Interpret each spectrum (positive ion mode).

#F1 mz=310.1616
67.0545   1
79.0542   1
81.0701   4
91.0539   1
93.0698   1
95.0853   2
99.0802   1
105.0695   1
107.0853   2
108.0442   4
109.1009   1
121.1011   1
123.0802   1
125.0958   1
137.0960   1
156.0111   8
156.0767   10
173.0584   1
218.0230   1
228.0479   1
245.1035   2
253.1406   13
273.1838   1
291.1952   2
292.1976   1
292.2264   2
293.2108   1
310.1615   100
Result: The ion is C14H25NNaO5+. This ion alone may not settle the call. Retention time: 3.8 min.

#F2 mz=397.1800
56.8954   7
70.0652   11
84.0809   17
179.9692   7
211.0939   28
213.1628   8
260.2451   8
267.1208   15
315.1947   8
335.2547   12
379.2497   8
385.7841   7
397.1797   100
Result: Small ions: 84.0809 C5H10N+, 70.0652 C4H8N+. Possible markers: 84.0809 (lysine or pipecolate immonium), 70.0652 (proline immonium). Retention time: 3.8 min.

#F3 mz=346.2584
60.0447   100 = C2H6NO+
99.0804   4
107.0851   3
109.1013   2
119.0854   2
142.1228   9 = C8H16NO+
155.1061   3
160.1333   9 = C8H18NO2+ (loss of C10H18O3)
173.1172   11 = C9H17O3+ (loss of C9H19NO2)
180.1013   3
196.1325   6
211.1328   8
214.1446   2
232.1543   6 = C11H22NO4+ (loss of C7H14O)
346.2584   15 = precursor
Result: Tentative composition C18H36NO5+. A better scan would help confirm this. Estimated probability 0.66. Retention time: 3.8 min.

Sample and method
Organism: Mus musculus
Mass spectrometer: Q Exactive
Preparation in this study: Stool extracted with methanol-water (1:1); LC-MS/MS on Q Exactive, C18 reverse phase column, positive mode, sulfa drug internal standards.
Strain: C57BL/6N
Latitude and longitude as deposited: 42.06 N, 87.67 W
Sleep: sleep deprivation
Treatment: MV
Extract: methanol-water (1:1)
Material: stool
Method: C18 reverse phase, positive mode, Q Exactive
Time: necropsy
Data set: ONR Primary - Stool
Tags: sleep, GNPS, ONR, Stool, Metabolomics
